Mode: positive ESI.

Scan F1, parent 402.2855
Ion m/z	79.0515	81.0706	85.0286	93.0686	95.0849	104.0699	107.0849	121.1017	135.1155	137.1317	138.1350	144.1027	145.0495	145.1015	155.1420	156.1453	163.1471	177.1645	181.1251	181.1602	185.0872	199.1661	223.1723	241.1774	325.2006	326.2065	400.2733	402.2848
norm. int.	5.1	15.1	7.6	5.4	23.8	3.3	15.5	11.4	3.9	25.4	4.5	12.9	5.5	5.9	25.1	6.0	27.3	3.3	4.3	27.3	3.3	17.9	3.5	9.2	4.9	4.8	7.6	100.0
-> Tentative composition C21H40NO6+. A better scan would help confirm this. tR 4.5 min.
Peaks: 81.0706 C6H9+ | 85.0286 C4H5O2+ | 95.0849 C7H11+ | 104.0699 C4H10NO2+ | 107.0849 C8H11+ | 121.1017 C9H13+ | 137.1317 C10H17+ | 144.1027 C7H14NO2+ | 145.0495 C6H9O4+ | 145.1015 C11H13+ | 155.1420 C10H19O+ | 163.1471 C12H19+ | 177.1645 C13H21+ | 325.2006 C18H29O5+ | 402.2848 precursor

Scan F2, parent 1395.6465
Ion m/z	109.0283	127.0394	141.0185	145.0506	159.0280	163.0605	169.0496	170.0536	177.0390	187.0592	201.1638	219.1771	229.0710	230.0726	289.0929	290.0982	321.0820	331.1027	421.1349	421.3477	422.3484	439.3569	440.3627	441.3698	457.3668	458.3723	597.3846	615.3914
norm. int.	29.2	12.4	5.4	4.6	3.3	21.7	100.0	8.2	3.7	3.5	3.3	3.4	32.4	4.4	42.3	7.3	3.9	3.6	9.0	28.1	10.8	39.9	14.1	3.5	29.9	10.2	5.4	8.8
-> Small ions: 141.0185 C6H5O4+, 127.0394 C6H7O3+, 109.0283 C6H5O2+. Formula: undetermined. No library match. tR 4.6 min.

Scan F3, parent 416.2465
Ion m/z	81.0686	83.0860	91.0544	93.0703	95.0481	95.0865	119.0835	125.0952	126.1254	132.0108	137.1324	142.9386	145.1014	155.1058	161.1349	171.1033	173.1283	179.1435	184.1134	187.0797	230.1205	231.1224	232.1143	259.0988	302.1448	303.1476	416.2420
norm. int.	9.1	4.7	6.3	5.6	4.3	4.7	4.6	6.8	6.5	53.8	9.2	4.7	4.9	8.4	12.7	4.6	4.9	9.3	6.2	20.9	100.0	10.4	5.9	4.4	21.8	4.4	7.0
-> Tentative composition C21H38NO5S+. A better scan would help confirm this. tR 4.8 min.
Peaks: 83.0860 C6H11+ | 91.0544 C7H7+ | 93.0703 C7H9+ | 95.0481 C6H7O+ | 125.0952 C8H13O+ | 137.1324 C10H17+ | 145.1014 C11H13+ | 155.1058 C9H15O2+ | 161.1349 C9H21S+ | 179.1435 C12H19O+ | 230.1205 C11H20NO2S+ | 259.0988 C12H19O4S+ | 416.2420 precursor

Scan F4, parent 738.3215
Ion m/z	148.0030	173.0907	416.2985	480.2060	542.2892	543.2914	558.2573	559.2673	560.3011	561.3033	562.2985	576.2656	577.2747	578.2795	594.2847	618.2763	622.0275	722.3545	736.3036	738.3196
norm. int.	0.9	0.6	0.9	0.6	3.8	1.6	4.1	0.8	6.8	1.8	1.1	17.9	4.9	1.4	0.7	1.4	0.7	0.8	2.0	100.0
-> Neutral losses: C6H10O5 to 576.2656, C6H12O6 to 558.2573. Formula: undetermined. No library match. tR 4.8 min.

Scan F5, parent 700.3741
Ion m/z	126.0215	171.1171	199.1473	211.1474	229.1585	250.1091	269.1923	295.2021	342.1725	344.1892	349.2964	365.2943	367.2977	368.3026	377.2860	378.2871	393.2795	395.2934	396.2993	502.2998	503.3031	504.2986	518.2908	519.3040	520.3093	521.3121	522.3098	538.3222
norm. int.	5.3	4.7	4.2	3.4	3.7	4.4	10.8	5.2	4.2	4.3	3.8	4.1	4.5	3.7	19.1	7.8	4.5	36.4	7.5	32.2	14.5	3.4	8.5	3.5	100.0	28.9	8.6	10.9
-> Tentative formulas, best first: C42H49F3N3O3+, score 0.84. If right, neutral C42H48F3N3O3, [M+H]+. Assuming C42H49F3N3O3+: fragment formulas: 295.2021 C16H27N2O3+, 269.1923 C13H27F2O3+, 199.1473 C15H19+. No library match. tR 4.8 min.

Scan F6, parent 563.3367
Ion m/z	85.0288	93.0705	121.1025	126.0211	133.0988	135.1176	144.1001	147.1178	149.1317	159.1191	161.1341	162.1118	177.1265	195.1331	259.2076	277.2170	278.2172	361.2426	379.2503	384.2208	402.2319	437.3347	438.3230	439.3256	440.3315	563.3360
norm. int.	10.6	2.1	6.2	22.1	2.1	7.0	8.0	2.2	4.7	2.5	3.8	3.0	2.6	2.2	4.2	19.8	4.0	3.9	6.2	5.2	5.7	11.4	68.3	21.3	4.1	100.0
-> Tentative composition C27H51N2O8S+. tR 4.9 min.
Peaks: 85.0288 C4H5O2+ | 135.1176 C10H15+ | 149.1317 C11H17+ | 162.1118 C7H16NO3+ | 259.2076 C15H31OS+ | 277.2170 C18H29O2+ | 379.2503 C19H39O5S+ | 384.2208 C20H34NO4S+ | 402.2319 C20H36NO5S+ | 438.3230 C22H48NO5S+ | 563.3360 precursor
Possible structures for C27H50N2O8S [M+H]+ (probability): C[N+](C)(C)CC(CC(=O)[O-])OC(=O)CCCCCCCC=CCCCCCCCC(=O)NCCS(=O)(=O)O (in silico) 0.18 | something else 0.82

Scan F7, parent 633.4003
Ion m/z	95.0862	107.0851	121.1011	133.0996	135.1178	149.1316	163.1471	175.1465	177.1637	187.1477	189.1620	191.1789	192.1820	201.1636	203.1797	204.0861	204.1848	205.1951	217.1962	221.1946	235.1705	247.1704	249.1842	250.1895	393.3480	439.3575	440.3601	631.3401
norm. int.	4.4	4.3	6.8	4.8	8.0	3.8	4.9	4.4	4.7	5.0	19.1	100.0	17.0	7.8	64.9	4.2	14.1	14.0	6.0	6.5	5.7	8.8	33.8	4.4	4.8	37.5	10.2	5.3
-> Likely Calenduloside E, CC1(C)CCC2(C(=O)O)CCC3(C)C(=CCC4C5(C)CCC(OC6OC(C(=O)O)C(O)C(O)C6O)C(C)(C)C5CCC43C)C2C1 or a close isomer (C36H56O9, [M+H]+). tR 5.0 min.
Peaks: 95.0862 C7H11+ | 107.0851 C8H11+ | 121.1011 C9H13+ | 163.1471 C12H19+ | 177.1637 C13H21+ | 187.1477 C14H19+ | 191.1789 C14H23+ | 201.1636 C15H21+ | 203.1797 C15H23+ | 205.1951 C15H25+ | 249.1842 C16H25O2+ | 439.3575 C30H47O2+
Possible structures for C36H56O9 [M+H]+ (probability): Calenduloside E, CC1(C)CCC2(C(=O)O)CCC3(C)C(=CCC4C5(C)CCC(OC6OC(C(=O)O)C(O)C(O)C6O)C(C)(C)C5CCC43C)C2C1 0.79 | CC1CCC2(C(=O)O)CCC3(C)C(=CCC4C5(C)CCC(OC(=O)C(O)C(O)C(O)C(O)C=O)C(C)(C)C5CCC43C)C2C1C 0.04 | something else 0.17

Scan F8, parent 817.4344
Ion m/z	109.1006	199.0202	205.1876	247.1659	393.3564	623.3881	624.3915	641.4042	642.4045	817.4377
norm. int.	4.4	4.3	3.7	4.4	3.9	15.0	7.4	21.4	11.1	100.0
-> Likely Wedelin, CC1(C)CCC2(C(=O)OC3OC(CO)C(O)C(O)C3O)CCC3(C)C(=CCC4C5(C)CCC(OC6OC(C(=O)O)C(O)C(O)C6O)C(C)(C)C5CCC43C)C2C1 or a close isomer (C42H66O14, [M+Na]+). tR 5.0 min.
Peaks: 109.1006 C8H13+ | 199.0202 C6H8NaO6+ | 247.1659 C14H24NaO2+ | 623.3881 C36H56NaO7+ | 817.4377 precursor
Possible structures for C42H66O14 [M+Na]+ (probability): Wedelin, CC1(C)CCC2(C(=O)OC3OC(CO)C(O)C(O)C3O)CCC3(C)C(=CCC4C5(C)CCC(OC6OC(C(=O)O)C(O)C(O)C6O)C(C)(C)C5CCC43C)C2C1 0.20 | CC1CCC2(C(=O)OC3OC(CO)C(O)C(O)C3O)CCC3(C)C(=CCC4C5(C)CCC(OC6OC(C(=O)O)C(O)C(O)C6O)C(C)(C)C5CCC43C)C2C1C 0.07 | CC1(C(=O)OC2OC(CO)C(O)C(O)C2O)CCC2(C)CCC3(C)C(=CCC4C5(C)CCC(OC6OC(C(=O)O)C(O)C(O)C6O)C(C)(C)C5CCC43C)C2C1 0.03 | something else 0.70

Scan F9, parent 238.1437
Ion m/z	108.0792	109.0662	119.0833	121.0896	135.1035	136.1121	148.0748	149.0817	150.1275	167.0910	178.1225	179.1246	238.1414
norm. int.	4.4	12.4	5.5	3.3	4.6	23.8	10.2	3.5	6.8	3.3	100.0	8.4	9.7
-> C13H20NO3+; most likely C13H19NO3 as [M+H]+. No structure assigned. tR 5.0 min.
Peaks: 136.1121 C9H14N+ | 148.0748 C9H10NO+ | 150.1275 C10H16N+ | 178.1225 C11H16NO+ | 238.1414 precursor

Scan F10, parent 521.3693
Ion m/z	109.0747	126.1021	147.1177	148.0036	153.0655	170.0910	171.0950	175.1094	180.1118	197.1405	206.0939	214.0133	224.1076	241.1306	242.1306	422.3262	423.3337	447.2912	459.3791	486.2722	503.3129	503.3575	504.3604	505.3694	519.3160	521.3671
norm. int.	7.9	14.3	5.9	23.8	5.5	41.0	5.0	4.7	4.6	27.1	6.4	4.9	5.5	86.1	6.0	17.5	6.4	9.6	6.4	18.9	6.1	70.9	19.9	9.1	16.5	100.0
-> C28H49N4O5+; most likely C28H48N4O5 as [M+H]+. No structure assigned. tR 5.0 min.
Peaks: 126.1021 C6H12N3+ | 153.0655 C7H9N2O2+ | 224.1076 C15H14NO+ | 241.1306 C12H19NO4+• | 422.3262 C25H44NO4+ | 503.3575 C28H47N4O4+ | 521.3671 precursor
Possible structures for C28H48N4O5 [M+H]+ (probability): CCCCCCC(O)CC=CCCCCCCCC(=O)NCCC(=O)NC(Cc1cncn1C)C(=O)O (in silico) 0.17 | something else 0.83

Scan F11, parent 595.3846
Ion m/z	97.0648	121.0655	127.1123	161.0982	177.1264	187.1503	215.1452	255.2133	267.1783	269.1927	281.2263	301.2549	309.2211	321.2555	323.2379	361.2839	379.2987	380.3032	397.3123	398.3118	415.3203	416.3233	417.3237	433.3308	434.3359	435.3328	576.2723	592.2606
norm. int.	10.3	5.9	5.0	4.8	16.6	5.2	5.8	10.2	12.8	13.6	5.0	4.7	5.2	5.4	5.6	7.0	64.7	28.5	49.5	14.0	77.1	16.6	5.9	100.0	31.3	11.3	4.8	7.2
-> C33H55O9+; most likely C33H54O9 as [M+H]+. No structure assigned. tR 5.0 min.

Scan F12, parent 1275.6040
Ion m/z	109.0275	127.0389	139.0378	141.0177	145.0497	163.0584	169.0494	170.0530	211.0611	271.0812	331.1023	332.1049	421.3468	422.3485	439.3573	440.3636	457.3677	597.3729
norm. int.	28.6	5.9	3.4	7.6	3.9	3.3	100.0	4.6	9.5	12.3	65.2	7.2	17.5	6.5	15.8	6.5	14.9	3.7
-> Likely Soyasaponin Af, CC(=O)OCC1OC(OC2C(O)COC(OC3C(O)C(C)(C)CC4C5=CCC6C7(C)CCC(OC8OC(C(=O)O)C(O)C(O)C8OC8OC(CO)C(O)C(O)C8O)C(C)(CO)C7CCC6(C)C5(C)CCC43C)C2O)C(OC(C)=O)C(OC(C)=O)C1OC(C)=O or a close isomer (C61H94O28, [M+H]+). Likely class: Organooxygen compounds. tR 5.0 min.
Peaks: 109.0275 C6H5O2+ | 127.0389 C6H7O3+ | 141.0177 C6H5O4+ | 169.0494 C8H9O4+ | 271.0812 C12H15O7+ | 331.1023 C14H19O9+ | 421.3468 C30H45O+ | 439.3573 C30H47O2+ | 457.3677 C30H49O3+
Possible structures for C61H94O28 [M+H]+ (probability): Soyasaponin Af, CC(=O)OCC1OC(OC2C(O)COC(OC3C(O)C(C)(C)CC4C5=CCC6C7(C)CCC(OC8OC(C(=O)O)C(O)C(O)C8OC8OC(CO)C(O)C(O)C8O)C(C)(CO)C7CCC6(C)C5(C)CCC43C)C2O)C(OC(C)=O)C(OC(C)=O)C1OC(C)=O 0.78 | something else 0.22

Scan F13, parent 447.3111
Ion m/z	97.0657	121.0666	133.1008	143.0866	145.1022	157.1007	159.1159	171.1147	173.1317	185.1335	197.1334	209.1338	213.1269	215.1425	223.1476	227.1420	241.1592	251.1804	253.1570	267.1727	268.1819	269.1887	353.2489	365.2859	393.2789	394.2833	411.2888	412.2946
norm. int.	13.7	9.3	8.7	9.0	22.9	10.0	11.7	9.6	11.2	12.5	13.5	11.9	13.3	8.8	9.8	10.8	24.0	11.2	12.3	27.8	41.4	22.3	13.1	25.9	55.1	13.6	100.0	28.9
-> [M+H]+ of C27H42O5; best candidate, uncertain: 7alpha,12alpha-dihydroxy-3-oxocholest-4-en-27-oic acid, CC(CCCC(C)C1CCC2C3C(O)CC4=CC(=O)CCC4(C)C3CC(O)C12C)C(=O)O. Likely class: Steroids and steroid derivatives. tR 5.1 min.
Peaks: 133.1008 C10H13+ | 157.1007 C12H13+ | 159.1159 C12H15+ | 173.1317 C13H17+ | 213.1269 C15H17O+ | 215.1425 C15H19O+ | 223.1476 C17H19+ | 227.1420 C16H19O+ | 241.1592 C17H21O+ | 268.1819 C19H24O+• | 269.1887 C19H25O+ | 393.2789 C27H37O2+ | 411.2888 C27H39O3+
Possible structures for C27H42O5 [M+H]+ (probability): 7alpha,12alpha-dihydroxy-3-oxocholest-4-en-27-oic acid, CC(CCCC(C)C1CCC2C3C(O)CC4=CC(=O)CCC4(C)C3CC(O)C12C)C(=O)O 0.59 | CC(CCC(=O)C(C)(C)O)C1CCC2C3C(O)CC4=CC(=O)CCC4(C)C3CC(O)C12C 0.05 | something else 0.36

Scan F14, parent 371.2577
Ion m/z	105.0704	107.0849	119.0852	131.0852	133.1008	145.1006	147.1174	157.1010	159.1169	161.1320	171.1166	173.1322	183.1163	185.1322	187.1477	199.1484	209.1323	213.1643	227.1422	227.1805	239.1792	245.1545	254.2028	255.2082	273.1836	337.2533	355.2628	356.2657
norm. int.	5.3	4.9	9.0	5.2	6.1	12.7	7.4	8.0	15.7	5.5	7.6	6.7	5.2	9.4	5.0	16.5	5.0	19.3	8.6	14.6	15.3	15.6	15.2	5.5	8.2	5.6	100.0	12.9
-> Ion formula C24H35O3+; adduct and structure open. tR 5.2 min.

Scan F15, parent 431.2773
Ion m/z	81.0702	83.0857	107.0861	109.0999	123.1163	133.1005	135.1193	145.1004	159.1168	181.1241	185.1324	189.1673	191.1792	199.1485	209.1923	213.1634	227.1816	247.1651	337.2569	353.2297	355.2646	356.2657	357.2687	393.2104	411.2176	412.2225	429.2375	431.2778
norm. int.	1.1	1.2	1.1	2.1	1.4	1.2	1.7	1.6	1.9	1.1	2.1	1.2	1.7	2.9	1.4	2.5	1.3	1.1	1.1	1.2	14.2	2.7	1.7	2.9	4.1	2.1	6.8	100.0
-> Ion formula C24H40NaO5+; adduct and structure open. tR 5.2 min.

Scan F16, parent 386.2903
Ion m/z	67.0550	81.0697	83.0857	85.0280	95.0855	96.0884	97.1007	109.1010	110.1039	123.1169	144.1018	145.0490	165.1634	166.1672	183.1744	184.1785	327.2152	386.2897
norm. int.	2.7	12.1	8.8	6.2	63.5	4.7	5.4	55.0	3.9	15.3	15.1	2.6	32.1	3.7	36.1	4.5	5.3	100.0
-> C21H40NO5+; most likely C21H39NO5 as [M+H]+. No structure assigned. tR 5.3 min.
Peaks: 67.0550 C5H7+ | 81.0697 C6H9+ | 83.0857 C6H11+ | 85.0280 C4H5O2+ | 95.0855 C7H11+ | 97.1007 C7H13+ | 109.1010 C8H13+ | 123.1169 C9H15+ | 144.1018 C7H14NO2+ | 145.0490 C6H9O4+ | 165.1634 C12H21+ | 183.1744 C12H23O+ | 327.2152 C18H31O5+ | 386.2897 precursor

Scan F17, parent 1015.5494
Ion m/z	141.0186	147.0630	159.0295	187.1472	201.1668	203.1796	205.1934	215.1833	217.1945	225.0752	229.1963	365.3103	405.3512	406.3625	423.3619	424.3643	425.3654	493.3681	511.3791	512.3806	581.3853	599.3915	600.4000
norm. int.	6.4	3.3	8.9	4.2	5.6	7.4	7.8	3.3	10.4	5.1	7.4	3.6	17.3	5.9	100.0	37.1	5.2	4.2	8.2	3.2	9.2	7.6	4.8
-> C51H83O20+; most likely C51H82O20 as [M+H]+. No structure assigned. tR 5.3 min.
Peaks: 141.0186 C6H5O4+ | 159.0295 C6H7O5+ | 187.1472 C14H19+ | 203.1796 C15H23+ | 217.1945 C16H25+ | 225.0752 C11H13O5+ | 405.3512 C30H45+ | 423.3619 C30H47O+ | 493.3681 C33H49O3+ | 511.3791 C33H51O4+ | 581.3853 C36H53O6+ | 599.3915 C36H55O7+

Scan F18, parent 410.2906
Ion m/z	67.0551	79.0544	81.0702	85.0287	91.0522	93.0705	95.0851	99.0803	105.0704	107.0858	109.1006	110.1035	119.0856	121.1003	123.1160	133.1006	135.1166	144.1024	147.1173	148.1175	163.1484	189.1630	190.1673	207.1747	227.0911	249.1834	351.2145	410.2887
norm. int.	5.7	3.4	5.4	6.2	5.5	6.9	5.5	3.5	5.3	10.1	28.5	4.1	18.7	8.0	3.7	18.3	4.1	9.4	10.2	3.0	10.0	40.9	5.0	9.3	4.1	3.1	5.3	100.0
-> C23H40NO5+; most likely C23H39NO5 as [M+H]+. No structure assigned. tR 5.4 min.
Peaks: 67.0551 C5H7+ | 79.0544 C6H7+ | 81.0702 C6H9+ | 85.0287 C4H5O2+ | 93.0705 C7H9+ | 95.0851 C7H11+ | 99.0803 C6H11O+ | 105.0704 C8H9+ | 107.0858 C8H11+ | 109.1006 C8H13+ | 119.0856 C9H11+ | 121.1003 C9H13+ | 123.1160 C9H15+ | 133.1006 C10H13+ | 135.1166 C10H15+ | 144.1024 C7H14NO2+ | 147.1173 C11H15+ | 163.1484 C12H19+ | 189.1630 C14H21+ | 207.1747 C14H23O+ | 227.0911 C11H15O5+ | 249.1834 C16H25O2+ | 351.2145 C20H31O5+ | 410.2887 precursor

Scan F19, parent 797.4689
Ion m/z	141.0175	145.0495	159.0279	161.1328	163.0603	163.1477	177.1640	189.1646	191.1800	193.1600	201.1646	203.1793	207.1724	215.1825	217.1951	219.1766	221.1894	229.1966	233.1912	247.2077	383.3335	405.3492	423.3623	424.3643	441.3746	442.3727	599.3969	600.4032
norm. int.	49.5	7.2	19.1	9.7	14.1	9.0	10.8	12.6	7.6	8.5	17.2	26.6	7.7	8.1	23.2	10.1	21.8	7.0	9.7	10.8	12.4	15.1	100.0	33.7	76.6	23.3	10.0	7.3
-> [M+H]+ of C42H68O14; a weak lead is Soyasaponin III, CC1(C)CC(O)C2(C)CCC3(C)C(=CCC4C5(C)CCC(OC6OC(C(=O)O)C(O)C(O)C6OC6OC(CO)C(O)C(O)C6O)C(C)(CO)C5CCC43C)C2C1 or something close to it. Likely class: Prenol lipids. tR 5.4 min.
Peaks: 141.0175 C6H5O4+ | 145.0495 C6H9O4+ | 159.0279 C6H7O5+ | 161.1328 C12H17+ | 163.0603 C6H11O5+ | 163.1477 C12H19+ | 177.1640 C13H21+ | 191.1800 C14H23+ | 203.1793 C15H23+ | 217.1951 C16H25+ | 221.1894 C15H25O+ | 405.3492 C30H45+ | 423.3623 C30H47O+ | 599.3969 C29H59O12+
Possible structures for C42H68O14 [M+H]+ (probability): Soyasaponin III, CC1(C)CC(O)C2(C)CCC3(C)C(=CCC4C5(C)CCC(OC6OC(C(=O)O)C(O)C(O)C6OC6OC(CO)C(O)C(O)C6O)C(C)(CO)C5CCC43C)C2C1 0.68 | CC1(C)CC2C3=CCC4C5(C)CCC(OC6OC(C(=O)O)C(O)C(O)C6OC6OC(CO)C(O)C(O)C6O)C(C)(CO)C5CCC4(C)C3(C)CCC2(C)CC1O 0.07 | something else 0.25

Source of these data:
Organism or sample type: Acinonyx jubatus
Mass spectrometer: maXis
Sample metadata: extract: 50% methanol; method: C18 UHPLC, maXis Q-TOF, positive mode; material: feces; treatment: beef-only diet
Data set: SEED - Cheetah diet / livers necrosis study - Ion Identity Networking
